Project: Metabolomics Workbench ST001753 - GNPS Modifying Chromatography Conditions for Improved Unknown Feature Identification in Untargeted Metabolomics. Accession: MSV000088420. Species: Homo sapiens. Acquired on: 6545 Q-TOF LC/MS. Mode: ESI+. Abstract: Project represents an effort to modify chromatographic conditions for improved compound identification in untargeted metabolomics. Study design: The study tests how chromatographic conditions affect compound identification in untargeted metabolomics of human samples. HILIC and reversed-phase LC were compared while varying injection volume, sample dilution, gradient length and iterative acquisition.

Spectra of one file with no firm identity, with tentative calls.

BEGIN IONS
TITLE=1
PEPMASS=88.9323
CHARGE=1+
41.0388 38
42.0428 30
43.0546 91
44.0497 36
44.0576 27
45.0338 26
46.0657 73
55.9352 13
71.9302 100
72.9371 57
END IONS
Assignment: Likely iron adduct ion: FeHO2+.

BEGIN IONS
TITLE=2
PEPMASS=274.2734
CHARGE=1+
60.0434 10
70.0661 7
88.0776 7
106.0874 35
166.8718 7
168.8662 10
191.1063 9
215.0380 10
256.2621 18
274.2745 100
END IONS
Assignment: The ion is C16H36NO2+.

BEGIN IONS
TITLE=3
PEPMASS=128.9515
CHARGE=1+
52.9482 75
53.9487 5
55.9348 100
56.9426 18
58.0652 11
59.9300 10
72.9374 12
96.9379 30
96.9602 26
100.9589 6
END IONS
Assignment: Likely inorganic or metal-containing ion.

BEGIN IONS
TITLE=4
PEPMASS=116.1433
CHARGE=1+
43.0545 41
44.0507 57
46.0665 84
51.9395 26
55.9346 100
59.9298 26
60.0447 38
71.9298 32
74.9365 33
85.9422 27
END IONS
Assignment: Ion formula probably C7H18N+. This spectrum alone may not be enough to confirm it. Some main peaks are unassigned, so the spectrum may be mixed.

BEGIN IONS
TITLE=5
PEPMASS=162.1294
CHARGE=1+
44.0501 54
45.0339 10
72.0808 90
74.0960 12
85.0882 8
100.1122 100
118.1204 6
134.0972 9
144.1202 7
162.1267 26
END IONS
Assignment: By mass alone: 134.0972 C9H12N+, 100.1122 C6H14N+, 74.0960 C4H12N+, 72.0808 C4H10N+, 44.0501 C2H6N+. Formula: undetermined. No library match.

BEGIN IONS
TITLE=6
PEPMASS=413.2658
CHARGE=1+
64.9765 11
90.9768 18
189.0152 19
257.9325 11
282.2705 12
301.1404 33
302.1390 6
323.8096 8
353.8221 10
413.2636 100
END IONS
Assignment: [M+Na]+ of C24H38O4; a weak lead is Diisooctyl phthalate, CC(C)CCCCCOC(=O)c1ccccc1C(=O)OCCCCCC(C)C or something close to it.

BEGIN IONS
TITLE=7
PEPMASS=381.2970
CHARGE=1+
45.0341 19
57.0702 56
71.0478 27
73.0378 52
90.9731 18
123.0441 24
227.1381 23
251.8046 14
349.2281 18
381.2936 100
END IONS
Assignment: By mass alone: 123.0441 C7H7O2+, 57.0702 C4H9+, 45.0341 C2H5O+. Formula: undetermined. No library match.

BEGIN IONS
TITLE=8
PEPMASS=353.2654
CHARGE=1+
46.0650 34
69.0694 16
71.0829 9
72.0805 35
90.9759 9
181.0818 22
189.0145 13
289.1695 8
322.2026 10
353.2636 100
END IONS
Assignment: By mass alone: 72.0805 C4H10N+, 69.0694 C5H9+, 46.0650 C2H8N+. Formula: undetermined. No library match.

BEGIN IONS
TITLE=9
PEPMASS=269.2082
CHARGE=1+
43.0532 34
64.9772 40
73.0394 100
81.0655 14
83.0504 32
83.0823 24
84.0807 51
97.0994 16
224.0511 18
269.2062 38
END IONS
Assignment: By mass alone: 43.0532 C3H7+. Formula: undetermined. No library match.

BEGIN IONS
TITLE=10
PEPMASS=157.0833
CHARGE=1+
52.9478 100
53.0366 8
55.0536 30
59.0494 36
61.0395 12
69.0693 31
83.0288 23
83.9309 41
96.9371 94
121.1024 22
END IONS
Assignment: Likely inorganic or metal-containing ion.

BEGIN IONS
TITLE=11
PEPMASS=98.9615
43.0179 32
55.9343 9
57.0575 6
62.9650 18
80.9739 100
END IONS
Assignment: Likely inorganic or metal-containing ion.

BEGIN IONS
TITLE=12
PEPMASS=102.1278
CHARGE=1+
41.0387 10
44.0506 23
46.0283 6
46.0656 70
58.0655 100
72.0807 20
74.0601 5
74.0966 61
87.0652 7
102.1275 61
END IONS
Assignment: Likely Triethylamine, CCN(CC)CC (C6H15N, [M+H]+).
Possible structures for C6H15N [M+H]+ (probability): Triethylamine, CCN(CC)CC (80%); other (20%)
Annotated peaks: 102.1275 C6H16N+ precursor; 74.0966 C4H12N+ loss of C2H4; 72.0807 C4H10N+ loss of C2H6; 58.0655 C3H8N+ loss of C3H8; 46.0656 C2H8N+ loss of C4H8; 41.0387 C3H5+ loss of C3H11N

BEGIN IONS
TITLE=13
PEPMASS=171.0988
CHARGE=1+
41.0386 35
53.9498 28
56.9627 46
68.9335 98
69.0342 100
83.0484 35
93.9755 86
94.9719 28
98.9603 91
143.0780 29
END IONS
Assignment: Formula: undetermined. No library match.

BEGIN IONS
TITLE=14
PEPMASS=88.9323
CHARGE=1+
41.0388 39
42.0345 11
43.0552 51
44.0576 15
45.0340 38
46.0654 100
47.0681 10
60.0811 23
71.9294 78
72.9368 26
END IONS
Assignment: Likely iron adduct ion: FeHO2+.

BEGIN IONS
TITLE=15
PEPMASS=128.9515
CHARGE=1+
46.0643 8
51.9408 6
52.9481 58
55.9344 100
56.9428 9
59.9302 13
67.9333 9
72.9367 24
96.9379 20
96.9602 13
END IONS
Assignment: Likely inorganic or metal-containing ion.

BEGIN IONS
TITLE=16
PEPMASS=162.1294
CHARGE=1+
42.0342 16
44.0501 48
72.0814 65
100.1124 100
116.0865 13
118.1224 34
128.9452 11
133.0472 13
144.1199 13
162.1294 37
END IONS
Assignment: Mass differences fit C2H6O to 116.0865. By mass alone: 44.0501 C2H6N+, 42.0342 C2H4N+. Formula: undetermined. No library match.

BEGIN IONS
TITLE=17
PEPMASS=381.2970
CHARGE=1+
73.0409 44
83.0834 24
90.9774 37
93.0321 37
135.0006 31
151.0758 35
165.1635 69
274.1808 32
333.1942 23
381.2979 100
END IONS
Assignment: By mass alone: 165.1635 C12H21+, 151.0758 C9H11O2+. Formula: undetermined. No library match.

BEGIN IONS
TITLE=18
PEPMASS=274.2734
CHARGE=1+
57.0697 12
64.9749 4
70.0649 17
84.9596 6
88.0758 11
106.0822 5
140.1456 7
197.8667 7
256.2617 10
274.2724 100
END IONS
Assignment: Likely formula C16H35NO2 ([M+H]+, ion C16H36NO2+).
Possible structures (probability): Lauryldiethanolamine, CCCCCCCCCCCCN(CCO)CCO as [M+H]+ (39%); Palmitic acid, CCCCCCCCCCCCCCCC(=O)O as [M+NH4]+ (7%); other (54%)
Annotated peaks: 274.2724 C16H36NO2+ precursor; 256.2617 C16H34NO+ loss of H2O; 88.0758 C4H10NO+ loss of C12H26O; 70.0649 C4H8N+; 57.0697 C4H9+

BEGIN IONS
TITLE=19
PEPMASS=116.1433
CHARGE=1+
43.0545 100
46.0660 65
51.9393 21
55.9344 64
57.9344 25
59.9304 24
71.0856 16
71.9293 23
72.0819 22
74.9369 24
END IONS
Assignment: Likely formula C7H17N ([M+H]+, ion C7H18N+).

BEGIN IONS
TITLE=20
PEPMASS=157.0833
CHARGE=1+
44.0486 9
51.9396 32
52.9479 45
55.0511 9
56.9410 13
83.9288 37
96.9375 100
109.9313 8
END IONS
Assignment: Likely inorganic or metal-containing ion.

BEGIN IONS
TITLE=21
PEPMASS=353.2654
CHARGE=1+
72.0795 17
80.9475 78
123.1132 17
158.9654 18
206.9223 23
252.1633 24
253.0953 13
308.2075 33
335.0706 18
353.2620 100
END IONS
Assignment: Mass differences fit C2H7N to 308.2075. Formula: undetermined. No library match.

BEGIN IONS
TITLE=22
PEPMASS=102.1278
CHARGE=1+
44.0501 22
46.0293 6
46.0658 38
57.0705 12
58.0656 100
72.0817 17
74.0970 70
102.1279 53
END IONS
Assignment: Likely Triethylamine, CCN(CC)CC (C6H15N, [M+H]+).
Possible structures for C6H15N [M+H]+ (probability): Triethylamine, CCN(CC)CC (80%); other (20%)
Annotated peaks: 102.1279 C6H16N+ precursor; 74.0970 C4H12N+ loss of C2H4; 58.0656 C3H8N+ loss of C3H8; 57.0705 C4H9+ loss of C2H7N; 46.0658 C2H8N+ loss of C4H8; 44.0501 C2H6N+ loss of C4H10

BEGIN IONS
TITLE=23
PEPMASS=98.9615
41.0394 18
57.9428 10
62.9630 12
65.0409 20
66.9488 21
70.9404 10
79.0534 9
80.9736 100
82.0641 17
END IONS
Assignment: Likely inorganic or metal-containing ion.

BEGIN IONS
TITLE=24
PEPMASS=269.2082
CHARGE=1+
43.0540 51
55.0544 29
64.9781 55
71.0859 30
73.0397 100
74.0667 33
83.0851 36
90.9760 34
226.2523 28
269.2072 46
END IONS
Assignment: By mass alone: 71.0859 C5H11+, 55.0544 C4H7+, 43.0540 C3H7+. Formula: undetermined. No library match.

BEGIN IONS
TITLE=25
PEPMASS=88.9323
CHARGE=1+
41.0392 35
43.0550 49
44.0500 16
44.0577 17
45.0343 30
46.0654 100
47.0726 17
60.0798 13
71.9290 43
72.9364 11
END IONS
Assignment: Likely iron adduct ion: FeHO2+.

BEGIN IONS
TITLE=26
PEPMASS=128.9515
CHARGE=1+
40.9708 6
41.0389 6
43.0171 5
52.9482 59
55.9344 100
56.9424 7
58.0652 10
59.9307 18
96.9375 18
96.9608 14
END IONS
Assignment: Likely inorganic or metal-containing ion.

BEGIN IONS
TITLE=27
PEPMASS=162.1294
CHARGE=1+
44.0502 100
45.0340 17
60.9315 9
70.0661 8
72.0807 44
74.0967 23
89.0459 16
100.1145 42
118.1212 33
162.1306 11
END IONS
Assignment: By mass alone: 74.0967 C4H12N+, 72.0807 C4H10N+, 44.0502 C2H6N+. Formula: undetermined. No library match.

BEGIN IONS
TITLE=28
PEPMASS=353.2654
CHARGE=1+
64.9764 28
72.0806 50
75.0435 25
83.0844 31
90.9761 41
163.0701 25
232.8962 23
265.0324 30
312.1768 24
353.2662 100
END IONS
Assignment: By mass alone: 83.0844 C6H11+, 75.0435 C3H7O2+, 72.0806 C4H10N+. Formula: undetermined. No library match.

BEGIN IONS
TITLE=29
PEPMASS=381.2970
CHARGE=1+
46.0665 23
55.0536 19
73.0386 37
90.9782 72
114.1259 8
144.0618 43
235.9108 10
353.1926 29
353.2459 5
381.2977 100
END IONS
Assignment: By mass alone: 73.0386 C2H5N2O+, 55.0536 C4H7+. Formula: undetermined. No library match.

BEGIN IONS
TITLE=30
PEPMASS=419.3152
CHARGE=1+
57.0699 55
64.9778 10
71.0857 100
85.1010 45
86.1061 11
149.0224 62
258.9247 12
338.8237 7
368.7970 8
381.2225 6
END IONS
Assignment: Ion formula probably C26H43O4+. This spectrum alone may not be enough to confirm it.
Annotated peaks: 149.0224 C8H5O3+; 85.1010 C6H13+; 71.0857 C5H11+; 57.0699 C4H9+

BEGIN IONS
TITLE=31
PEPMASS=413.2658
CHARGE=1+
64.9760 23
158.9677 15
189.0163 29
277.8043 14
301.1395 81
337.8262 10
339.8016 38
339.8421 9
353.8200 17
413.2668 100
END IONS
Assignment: [M+Na]+ of C24H38O4; a weak lead is Dioctyl Phthalate, CCCCCCCCOC(=O)c1ccccc1C(=O)OCCCCCCCC or something close to it.

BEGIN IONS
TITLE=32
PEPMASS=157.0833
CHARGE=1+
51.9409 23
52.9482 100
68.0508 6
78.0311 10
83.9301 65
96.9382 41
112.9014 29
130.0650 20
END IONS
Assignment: Likely inorganic or metal-containing ion.

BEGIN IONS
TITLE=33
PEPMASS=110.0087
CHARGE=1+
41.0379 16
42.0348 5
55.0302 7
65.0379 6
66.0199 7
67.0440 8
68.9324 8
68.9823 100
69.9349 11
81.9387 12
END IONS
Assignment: Likely inorganic or metal-containing ion.

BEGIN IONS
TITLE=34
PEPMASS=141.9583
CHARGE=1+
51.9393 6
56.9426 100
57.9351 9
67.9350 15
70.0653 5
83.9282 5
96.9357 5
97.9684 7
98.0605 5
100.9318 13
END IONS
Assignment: Likely inorganic or metal-containing ion.
